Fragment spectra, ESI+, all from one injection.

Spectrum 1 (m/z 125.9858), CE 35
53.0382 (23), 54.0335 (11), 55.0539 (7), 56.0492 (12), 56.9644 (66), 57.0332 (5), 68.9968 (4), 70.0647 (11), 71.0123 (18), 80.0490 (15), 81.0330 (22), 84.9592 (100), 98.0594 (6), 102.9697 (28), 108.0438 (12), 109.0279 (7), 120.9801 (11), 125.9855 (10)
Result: Probably not a sample metabolite as such: calcium adduct ion, CaC3H4NO2+. The spectrum may be mixed. It comes off at 726 s.

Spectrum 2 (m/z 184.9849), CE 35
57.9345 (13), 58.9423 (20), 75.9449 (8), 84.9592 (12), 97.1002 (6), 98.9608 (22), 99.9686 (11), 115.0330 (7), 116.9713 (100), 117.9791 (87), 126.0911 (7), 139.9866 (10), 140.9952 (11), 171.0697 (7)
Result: Reads as inorganic or metal-containing ion. It comes off at 726 s.

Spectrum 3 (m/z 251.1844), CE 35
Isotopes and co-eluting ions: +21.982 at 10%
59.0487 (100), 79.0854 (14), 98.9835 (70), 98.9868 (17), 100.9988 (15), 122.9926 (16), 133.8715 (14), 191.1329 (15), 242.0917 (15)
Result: The ion is C12H27O5+. A better scan would help confirm this. Much of the strong signal is not assigned to this ion. It comes off at 726 s.

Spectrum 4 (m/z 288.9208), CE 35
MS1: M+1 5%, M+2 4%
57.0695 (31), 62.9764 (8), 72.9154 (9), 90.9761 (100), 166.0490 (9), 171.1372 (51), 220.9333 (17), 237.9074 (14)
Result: No annotation. It comes off at 726 s.

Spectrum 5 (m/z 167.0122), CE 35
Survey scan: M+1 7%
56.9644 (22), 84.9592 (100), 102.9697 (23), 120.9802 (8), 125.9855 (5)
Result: Probably not a sample metabolite as such: calcium adduct ion, CaC5H7N2O2+. It comes off at 726 s.

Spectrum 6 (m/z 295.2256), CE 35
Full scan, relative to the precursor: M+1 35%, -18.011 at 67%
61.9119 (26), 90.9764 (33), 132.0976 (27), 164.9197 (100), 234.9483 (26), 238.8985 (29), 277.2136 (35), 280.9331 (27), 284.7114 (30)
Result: Best ion formula, uncertain: C18H31O3+. Much of the strong signal is not assigned to this ion. It comes off at 726 s.

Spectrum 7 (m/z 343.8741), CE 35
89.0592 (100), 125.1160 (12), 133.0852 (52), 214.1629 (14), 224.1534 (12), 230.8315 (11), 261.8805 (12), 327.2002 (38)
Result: No annotation. The spectrum may be mixed. It comes off at 727 s.

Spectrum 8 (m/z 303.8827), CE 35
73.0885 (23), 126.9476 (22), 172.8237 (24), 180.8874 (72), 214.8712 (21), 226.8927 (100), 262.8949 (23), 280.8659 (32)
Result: Reads as inorganic or metal-containing ion. The spectrum may be mixed. It comes off at 727 s.

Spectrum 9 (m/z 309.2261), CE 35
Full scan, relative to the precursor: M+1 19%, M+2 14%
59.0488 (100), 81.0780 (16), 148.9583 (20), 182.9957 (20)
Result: Tentatively PPG (5), CC(O)COC(C)COC(C)COC(C)COC(C)CO (C15H32O6, [M+H]+). It comes off at 727 s.
Possible structures for C15H32O6 [M+H]+ (probability): 60% PPG (5), CC(O)COC(C)COC(C)COC(C)COC(C)CO; 40% not listed
Fragment ions: m/z 59.0488 C3H7O+

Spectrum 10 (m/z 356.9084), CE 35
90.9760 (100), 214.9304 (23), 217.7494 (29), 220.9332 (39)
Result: Reads as inorganic or metal-containing ion. It comes off at 727 s.

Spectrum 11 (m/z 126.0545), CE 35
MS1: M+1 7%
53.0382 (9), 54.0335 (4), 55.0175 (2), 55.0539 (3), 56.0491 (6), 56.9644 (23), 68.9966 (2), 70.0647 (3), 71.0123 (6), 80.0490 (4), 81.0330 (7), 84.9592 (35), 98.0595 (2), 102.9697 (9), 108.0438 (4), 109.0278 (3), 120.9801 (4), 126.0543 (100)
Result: Ion C6H8NO2+, likely [M+H]+ of C6H7NO2; structure open. It comes off at 728 s.

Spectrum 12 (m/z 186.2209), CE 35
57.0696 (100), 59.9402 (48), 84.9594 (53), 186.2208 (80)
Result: The ion is C12H28N+. It comes off at 728 s.

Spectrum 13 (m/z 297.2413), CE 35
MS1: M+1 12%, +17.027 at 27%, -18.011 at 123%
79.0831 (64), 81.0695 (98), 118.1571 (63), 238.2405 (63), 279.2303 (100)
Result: Ion C18H33O3+, likely [M+H]+ of C18H32O3; structure open. It comes off at 728 s.
Fragment ions: m/z 81.0695 C6H9+; m/z 279.2303 C18H31O2+ (loss of H2O)

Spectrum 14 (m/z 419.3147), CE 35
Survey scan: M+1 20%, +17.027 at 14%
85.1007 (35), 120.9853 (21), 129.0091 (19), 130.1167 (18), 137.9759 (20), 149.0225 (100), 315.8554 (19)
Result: Tentatively Diisononyl phthalate, CC(C)CCCCCCOC(=O)c1ccccc1C(=O)OCCCCCCC(C)C or a related isomer (C26H42O4, [M+H]+). It comes off at 729 s.
Possible structures for C26H42O4 [M+H]+ (probability): 53% Diisononyl phthalate, CC(C)CCCCCCOC(=O)c1ccccc1C(=O)OCCCCCCC(C)C; 47% not listed
Fragment ions: m/z 85.1007 C6H13+; m/z 149.0225 C8H5O3+

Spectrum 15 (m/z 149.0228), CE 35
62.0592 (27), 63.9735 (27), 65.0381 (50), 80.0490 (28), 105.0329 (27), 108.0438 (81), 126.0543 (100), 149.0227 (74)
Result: Best ion formula, uncertain: C8H5O3+. Possibly formed in the source. Much of the strong signal is not assigned to this ion. The spectrum may be mixed. It comes off at 729 s.

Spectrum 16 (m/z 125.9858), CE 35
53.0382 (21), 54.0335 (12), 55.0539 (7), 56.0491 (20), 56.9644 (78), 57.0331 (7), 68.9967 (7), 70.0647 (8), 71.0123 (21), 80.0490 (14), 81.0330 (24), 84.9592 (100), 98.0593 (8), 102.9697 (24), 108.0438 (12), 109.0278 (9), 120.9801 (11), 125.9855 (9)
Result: Probably not a sample metabolite as such: calcium adduct ion, CaC3H4NO2+. The spectrum may be mixed. It comes off at 729 s.

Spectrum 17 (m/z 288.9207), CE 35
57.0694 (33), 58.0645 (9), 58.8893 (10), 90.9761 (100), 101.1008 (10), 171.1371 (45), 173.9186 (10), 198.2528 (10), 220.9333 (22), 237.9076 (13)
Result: Not annotated. It comes off at 729 s.

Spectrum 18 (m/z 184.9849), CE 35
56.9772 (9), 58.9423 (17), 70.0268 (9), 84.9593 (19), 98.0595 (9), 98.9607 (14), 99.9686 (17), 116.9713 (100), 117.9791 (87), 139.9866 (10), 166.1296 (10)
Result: Reads as inorganic or metal-containing ion. It comes off at 729 s.

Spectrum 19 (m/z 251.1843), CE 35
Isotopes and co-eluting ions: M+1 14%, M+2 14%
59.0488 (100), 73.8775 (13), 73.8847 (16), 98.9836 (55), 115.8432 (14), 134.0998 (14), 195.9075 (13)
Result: The ion is C12H27O5+. A better scan would help confirm this. Much of the strong signal is not assigned to this ion. It comes off at 729 s.

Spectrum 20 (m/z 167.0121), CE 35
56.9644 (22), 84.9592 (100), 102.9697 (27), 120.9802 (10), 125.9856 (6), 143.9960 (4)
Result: Probably not a sample metabolite as such: calcium adduct ion, CaC5H7N2O2+. It comes off at 730 s.

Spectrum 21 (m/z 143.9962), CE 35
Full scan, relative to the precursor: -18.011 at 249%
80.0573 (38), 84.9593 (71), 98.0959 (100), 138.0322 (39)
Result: Reads as inorganic or metal-containing ion. A better scan would help confirm this. It comes off at 730 s.

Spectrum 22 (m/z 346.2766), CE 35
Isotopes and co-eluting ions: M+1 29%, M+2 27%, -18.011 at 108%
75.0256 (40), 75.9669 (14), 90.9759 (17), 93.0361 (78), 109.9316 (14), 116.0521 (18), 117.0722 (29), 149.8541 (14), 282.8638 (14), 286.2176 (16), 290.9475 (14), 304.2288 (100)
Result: Candidate ion formulas, none certain: C19H40NO2S+ (score 0.14, explains 63%). Neutral losses: C3H6 to 304.2288. It comes off at 730 s.

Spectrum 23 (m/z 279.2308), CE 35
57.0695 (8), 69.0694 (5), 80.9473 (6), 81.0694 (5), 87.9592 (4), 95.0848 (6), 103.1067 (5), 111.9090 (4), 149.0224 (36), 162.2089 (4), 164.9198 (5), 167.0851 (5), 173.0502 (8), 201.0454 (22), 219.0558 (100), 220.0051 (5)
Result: The ion is C18H31O2+. This ion alone may not settle the call. The spectrum may be mixed. It comes off at 730 s.

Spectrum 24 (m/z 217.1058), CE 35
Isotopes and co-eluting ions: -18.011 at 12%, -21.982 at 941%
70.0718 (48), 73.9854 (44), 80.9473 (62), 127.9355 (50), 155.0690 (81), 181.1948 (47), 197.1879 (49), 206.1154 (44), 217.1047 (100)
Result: Best ion formula, uncertain: C10H17O5+. A better scan would help confirm this. Much of the strong signal is not assigned to this ion. It comes off at 730 s.

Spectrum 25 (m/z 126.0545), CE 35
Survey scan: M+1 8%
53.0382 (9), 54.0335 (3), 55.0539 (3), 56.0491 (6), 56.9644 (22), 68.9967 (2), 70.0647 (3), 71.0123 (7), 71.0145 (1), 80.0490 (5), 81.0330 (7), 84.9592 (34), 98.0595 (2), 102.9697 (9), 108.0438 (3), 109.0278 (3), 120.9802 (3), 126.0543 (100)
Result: Ion C6H8NO2+, likely [M+H]+ of C6H7NO2; structure open. It comes off at 731 s.

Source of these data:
Organism or sample type: Homo sapiens
Acquired on: Obitrap ID-X Tribrid
Study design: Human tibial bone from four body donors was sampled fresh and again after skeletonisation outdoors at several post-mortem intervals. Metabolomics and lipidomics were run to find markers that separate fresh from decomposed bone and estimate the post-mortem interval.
Material: tibial bone
Decomposition stage: Skeletonised
Method: HILIC, positive ESI, metabolomics
Clinical group: deceased body donor
Time: 872 days post-mortem
Title: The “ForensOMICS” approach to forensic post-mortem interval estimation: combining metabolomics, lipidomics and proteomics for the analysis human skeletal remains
